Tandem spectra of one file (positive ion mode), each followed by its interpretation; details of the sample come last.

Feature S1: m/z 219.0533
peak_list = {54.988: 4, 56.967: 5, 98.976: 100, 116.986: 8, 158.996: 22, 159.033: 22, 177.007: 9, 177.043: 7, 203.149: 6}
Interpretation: Reads as metal adduct ion. Estimated probability 0.60. It comes off at 417 s.

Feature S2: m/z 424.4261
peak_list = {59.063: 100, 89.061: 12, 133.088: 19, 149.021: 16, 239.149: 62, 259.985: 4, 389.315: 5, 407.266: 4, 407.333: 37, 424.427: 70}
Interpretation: The ion is C26H54N3O+. Another ion of the same compound would help confirm this. Much of the strong signal is not assigned to this ion. It comes off at 329 s.

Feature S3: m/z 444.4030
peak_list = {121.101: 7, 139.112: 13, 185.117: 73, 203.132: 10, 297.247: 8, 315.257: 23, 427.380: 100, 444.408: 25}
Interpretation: Best ion formula, uncertain: C26H54NO4+. Another ion of the same compound would help confirm this. Estimated probability 0.79. It comes off at 337 s.
Peak assignments: 121.101: C9H13+; 139.112: C9H15O+; 185.117: C10H17O3+; 427.380: C26H51O4+ (loss of NH3); 444.408: C26H54NO4+ (precursor)

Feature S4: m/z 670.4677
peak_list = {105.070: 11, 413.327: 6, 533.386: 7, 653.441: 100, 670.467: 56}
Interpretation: Tentatively CCCCCCCCCCCCCCCCCC(=O)OCC(O)C1OC(c2ccc(C)cc2)OC2COC(c3ccc(C)cc3)OC21 or a related isomer (C40H60O7, [M+NH4]+). Estimated probability 0.59. It comes off at 348 s.
Peak assignments: 105.070: C8H9+; 413.327: C24H45O5+; 533.386: C32H53O6+ (loss of C8H11NO); 653.441: C40H61O7+ (loss of NH3); 670.467: C40H64NO7+ (precursor)
Chance of each structure for C40H60O7 [M+NH4]+: CCCCCCCCCCCCCCCCCC(=O)OCC(O)C1OC(c2ccc(C)cc2)OC2COC(c3ccc(C)cc3)OC21: 59%; none of these: 41%

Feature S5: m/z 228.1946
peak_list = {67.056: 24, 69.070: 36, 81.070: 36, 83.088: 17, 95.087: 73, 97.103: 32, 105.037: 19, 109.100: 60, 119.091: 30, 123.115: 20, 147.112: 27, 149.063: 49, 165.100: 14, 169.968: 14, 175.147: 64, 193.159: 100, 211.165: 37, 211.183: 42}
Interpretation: Small ions: 81.070 C6H9+, 69.070 C5H9+. No confident formula. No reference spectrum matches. It comes off at 336 s.

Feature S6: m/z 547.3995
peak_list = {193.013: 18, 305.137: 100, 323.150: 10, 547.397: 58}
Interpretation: Ion C33H55O6+, likely [M+H]+ of C33H54O6; structure open. A better scan would help confirm this. Estimated probability 0.93. It comes off at 413 s.
Peak assignments: 193.013: C9H5O5+; 305.137: C17H21O5+; 323.150: C17H23O6+; 547.397: C33H55O6+ (precursor)
Chance of each structure for C33H54O6 [M+H]+: trioctyl benzene-1,2,4-tricarboxylate, CCCCCCCCOC(=O)c1ccc(C(=O)OCCCCCCCC)c(C(=O)OCCCCCCCC)c1: 17%; Tris(2-ethylhexyl)trimellitate, CCCCC(CC)COC(=O)c1ccc(C(=O)OCC(CC)CCCC)c(C(=O)OCC(CC)CCCC)c1: 11%; tris(6-methylheptyl) benzene-1,2,4-tricarboxylate, CC(C)CCCCCOC(=O)c1ccc(C(=O)OCCCCCC(C)C)c(C(=O)OCCCCCC(C)C)c1: 8%; trioctan-2-yl benzene-1,2,4-tricarboxylate, CCCCCCC(C)OC(=O)c1ccc(C(=O)OC(C)CCCCCC)c(C(=O)OC(C)CCCCCC)c1: 3%; none of these: 61%

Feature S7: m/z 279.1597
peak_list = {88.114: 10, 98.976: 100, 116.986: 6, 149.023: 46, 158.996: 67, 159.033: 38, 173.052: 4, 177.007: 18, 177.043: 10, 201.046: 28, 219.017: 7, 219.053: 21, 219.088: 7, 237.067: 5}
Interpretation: Likely calcium adduct ion: CaC10H27N2O4+. Estimated probability 0.73. It comes off at 394 s.

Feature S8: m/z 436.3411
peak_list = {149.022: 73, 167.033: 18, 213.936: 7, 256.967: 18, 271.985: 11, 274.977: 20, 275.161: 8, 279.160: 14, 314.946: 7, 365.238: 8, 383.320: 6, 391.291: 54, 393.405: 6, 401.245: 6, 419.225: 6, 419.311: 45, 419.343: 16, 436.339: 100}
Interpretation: No confident formula. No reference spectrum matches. It comes off at 420 s.

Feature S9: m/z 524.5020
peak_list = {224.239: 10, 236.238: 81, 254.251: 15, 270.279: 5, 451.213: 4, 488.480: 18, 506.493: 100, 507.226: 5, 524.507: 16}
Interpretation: Tentatively the lipid Cer 33:1;O2 (C33H65NO3, [M+H]+). A better scan would help confirm this. Estimated probability 0.68. It comes off at 397 s.
Peak assignments: 224.239: C15H30N+; 236.238: C16H30N+; 270.279: C17H36NO+; 488.480: C33H62NO+ (loss of 2 H2O); 506.493: C33H64NO2+ (loss of H2O); 524.507: C33H66NO3+ (precursor)

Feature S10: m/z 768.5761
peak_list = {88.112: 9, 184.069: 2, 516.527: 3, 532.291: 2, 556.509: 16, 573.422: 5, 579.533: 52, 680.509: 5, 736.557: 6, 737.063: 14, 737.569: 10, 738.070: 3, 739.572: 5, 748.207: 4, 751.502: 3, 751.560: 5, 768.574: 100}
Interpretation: Best ion formula, uncertain: C40H83NO10P+. Likely class: Glycerophospholipids. Estimated probability 0.74. It comes off at 370 s.
Peak assignments: 556.509: C37H66NO2+; 579.533: C37H71O4+ (loss of C3H12NO6P); 768.574: C40H83NO10P+ (precursor)

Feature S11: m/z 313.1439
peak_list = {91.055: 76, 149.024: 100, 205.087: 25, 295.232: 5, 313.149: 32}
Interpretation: [M+H]+ of C19H20O4; probably Benzyl butyl phthalate, CCCCOC(=O)c1ccccc1C(=O)OCc1ccccc1 or a near isomer. Likely class: Benzene and substituted derivatives. Estimated probability 0.81. It comes off at 324 s.
Peak assignments: 91.055: C7H7+; 149.024: C8H5O3+ (loss of C11H16O)
Chance of each structure for C19H20O4 [M+H]+: Benzyl butyl phthalate, CCCCOC(=O)c1ccccc1C(=O)OCc1ccccc1: 45%; none of these: 55%

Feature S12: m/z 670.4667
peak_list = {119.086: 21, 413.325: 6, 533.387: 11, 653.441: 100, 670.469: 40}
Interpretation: Ion C40H64NO7+, likely [M+NH4]+ of C40H60O7; structure open. Estimated probability 0.79. It comes off at 327 s.
Peak assignments: 119.086: C9H11+; 413.325: C24H45O5+; 653.441: C40H61O7+ (loss of NH3); 670.469: C40H64NO7+ (precursor)
Chance of each structure for C40H60O7 [M+NH4]+: CCCCCCCCCCCCCCCCCC(=O)OCC(O)C1OC(c2ccc(C)cc2)OC2COC(c3ccc(C)cc3)OC21: 30%; CCCCCCCCCCCCCCCCCC(=O)OCC(O)C1OC(c2ccc(C)c(C)c2)OC2COC(c3ccccc3)OC21 (in silico): 3%; CCCCCCCCCCCCCCCC(=O)OCC(O)C1OC(c2ccc(CC)cc2)OC2COC(c3ccc(CC)cc3)OC21 (in silico): 3%; none of these: 64%

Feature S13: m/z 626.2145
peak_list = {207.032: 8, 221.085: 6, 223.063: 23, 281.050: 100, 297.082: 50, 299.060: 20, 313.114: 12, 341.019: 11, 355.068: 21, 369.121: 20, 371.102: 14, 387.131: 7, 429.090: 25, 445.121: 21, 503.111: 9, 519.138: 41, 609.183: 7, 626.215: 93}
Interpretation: No confident formula. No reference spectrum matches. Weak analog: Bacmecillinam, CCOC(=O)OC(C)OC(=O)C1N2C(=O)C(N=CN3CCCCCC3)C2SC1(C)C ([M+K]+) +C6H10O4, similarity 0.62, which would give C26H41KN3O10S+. It comes off at 365 s.

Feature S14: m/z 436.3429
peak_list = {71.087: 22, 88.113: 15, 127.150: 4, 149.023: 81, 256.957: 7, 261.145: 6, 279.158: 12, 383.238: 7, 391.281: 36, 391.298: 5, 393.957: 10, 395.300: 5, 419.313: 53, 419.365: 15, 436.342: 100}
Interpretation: Ion C26H46NO4+, likely [M+NH4]+ of C26H42O4; structure open. A better scan would help confirm this. Estimated probability 0.88. It comes off at 395 s.
Peak assignments: 149.023: C8H5O3+; 279.158: C16H23O4+ (loss of C10H23N); 419.313: C26H43O4+ (loss of NH3); 436.342: C26H46NO4+ (precursor)

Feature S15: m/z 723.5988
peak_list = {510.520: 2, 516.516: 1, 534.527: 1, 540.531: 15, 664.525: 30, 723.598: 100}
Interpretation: Best ion formula, uncertain: C45H79N4OS+. A better scan would help confirm this. Estimated probability 0.75. It comes off at 369 s.
Peak assignments: 516.516: C35H66NO+; 540.531: C33H70N3S+ (loss of C12H9NO); 664.525: C42H70N3OS+ (loss of C3H9N); 723.598: C45H79N4OS+ (precursor)

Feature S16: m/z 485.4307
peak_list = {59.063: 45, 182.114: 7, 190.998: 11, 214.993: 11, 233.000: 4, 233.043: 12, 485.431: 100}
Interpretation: Best ion formula, uncertain: C28H57N2O4+. Another ion of the same compound would help confirm this. It comes off at 337 s.

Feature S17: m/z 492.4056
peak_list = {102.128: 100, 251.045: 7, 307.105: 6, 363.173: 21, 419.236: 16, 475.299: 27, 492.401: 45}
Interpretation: Small ions: 102.128 C6H16N+. Ranked ion formulas (unconfirmed): C30H54NO4+ 0.12. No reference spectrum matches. It comes off at 410 s.

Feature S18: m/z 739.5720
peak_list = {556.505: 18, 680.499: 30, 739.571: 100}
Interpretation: Ion C40H81N2NaO6P+, likely [M+Na]+ of C40H81N2O6P; structure open. Estimated probability 0.89. It comes off at 370 s.
Peak assignments: 556.505: C35H67NNaO2+ (loss of C5H14NO4P); 680.499: C37H72NNaO6P+ (loss of C3H9N); 739.571: C40H81N2NaO6P+ (precursor)

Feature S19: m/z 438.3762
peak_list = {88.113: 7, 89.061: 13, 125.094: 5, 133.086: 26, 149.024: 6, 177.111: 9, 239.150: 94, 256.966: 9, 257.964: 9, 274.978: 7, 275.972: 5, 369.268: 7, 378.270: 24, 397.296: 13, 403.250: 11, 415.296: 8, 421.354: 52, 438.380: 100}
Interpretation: Best ion formula, uncertain: C23H52NO6+. A better scan would help confirm this. Estimated probability 0.69. It comes off at 392 s.
Peak assignments: 239.150: C10H23O6+ (loss of C13H29N); 421.354: C23H49O6+ (loss of NH3); 438.380: C23H52NO6+ (precursor)
Chance of each structure for C23H48O6 [M+NH4]+: 2-[2-[2-[2-(2-tridecoxyethoxy)ethoxy]ethoxy]ethoxy]ethanol, CCCCCCCCCCCCCOCCOCCOCCOCCOCCO: 7%; CCCCCCCCCCCC(C)OCCOCCOCCOCCOCCO (in silico): 4%; none of these: 89%

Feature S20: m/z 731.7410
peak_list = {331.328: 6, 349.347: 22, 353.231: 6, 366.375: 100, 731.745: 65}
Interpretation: The ion at 366.375 would be the monomer if this is a proton-bound dimer. Ranked ion formulas (unconfirmed): C48H95N2O2+ 0.39. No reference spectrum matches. It comes off at 330 s.

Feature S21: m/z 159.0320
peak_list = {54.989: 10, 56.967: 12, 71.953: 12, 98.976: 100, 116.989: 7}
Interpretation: Reads as inorganic or metal-containing ion. Estimated probability 0.80. It comes off at 423 s.

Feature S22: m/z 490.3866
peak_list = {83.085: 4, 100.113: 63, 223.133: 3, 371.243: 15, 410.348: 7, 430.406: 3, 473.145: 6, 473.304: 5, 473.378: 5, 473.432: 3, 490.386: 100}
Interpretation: Small ions: 100.113 C6H14N+, 83.085 C6H11+. Ranked ion formulas (unconfirmed): C30H52NO4+ 0.08. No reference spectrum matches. It comes off at 393 s.

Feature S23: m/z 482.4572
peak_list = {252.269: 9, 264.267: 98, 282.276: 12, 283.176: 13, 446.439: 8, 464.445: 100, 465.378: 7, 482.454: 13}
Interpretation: Tentatively the lipid Cer 30:1;O2 (C30H59NO3, [M+H]+). Estimated probability 0.64. It comes off at 334 s.
Peak assignments: 252.269: C17H34N+; 264.267: C18H34N+; 464.445: C30H58NO2+ (loss of H2O); 482.454: C30H60NO3+ (precursor)

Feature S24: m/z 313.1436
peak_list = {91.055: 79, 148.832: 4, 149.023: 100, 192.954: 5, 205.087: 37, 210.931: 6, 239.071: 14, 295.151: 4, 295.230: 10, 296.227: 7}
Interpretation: [M+H]+ of C19H20O4; probably Benzyl butyl phthalate, CCCCOC(=O)c1ccccc1C(=O)OCc1ccccc1 or a near isomer. Likely class: Benzene and substituted derivatives. Estimated probability 0.80. It comes off at 399 s.
Peak assignments: 91.055: C7H7+; 149.023: C8H5O3+ (loss of C11H16O); 205.087: C12H13O3+ (loss of C7H8O); 239.071: C15H11O3+ (loss of C4H10O)
Chance of each structure for C19H20O4 [M+H]+: Benzyl butyl phthalate, CCCCOC(=O)c1ccccc1C(=O)OCc1ccccc1: 44%; none of these: 56%

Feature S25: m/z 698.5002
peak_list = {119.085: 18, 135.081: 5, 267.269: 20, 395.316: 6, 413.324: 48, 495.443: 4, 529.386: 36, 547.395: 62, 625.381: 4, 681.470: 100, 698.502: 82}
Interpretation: Best ion formula, uncertain: C42H68NO7+. Estimated probability 0.64. It comes off at 357 s.
Peak assignments: 119.085: C9H11+; 135.081: C9H11O+; 267.269: C18H35O+; 395.316: C24H43O4+; 413.324: C24H45O5+; 495.443: C31H59O4+; 529.386: C33H53O5+ (loss of C9H15NO2); 681.470: C42H65O7+ (loss of NH3); 698.502: C42H68NO7+ (precursor)
Chance of each structure for C42H64O7 [M+NH4]+: CCCCCCCCCCCCCCCCCC(=O)OCC(O)C1OC(c2ccc(C)c(C)c2)OC2COC(c3ccc(C)c(C)c3)OC21: 23%; none of these: 77%

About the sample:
Method: reversed phase LC-QTOF
Run type: standard
Material: lipid standards
Study: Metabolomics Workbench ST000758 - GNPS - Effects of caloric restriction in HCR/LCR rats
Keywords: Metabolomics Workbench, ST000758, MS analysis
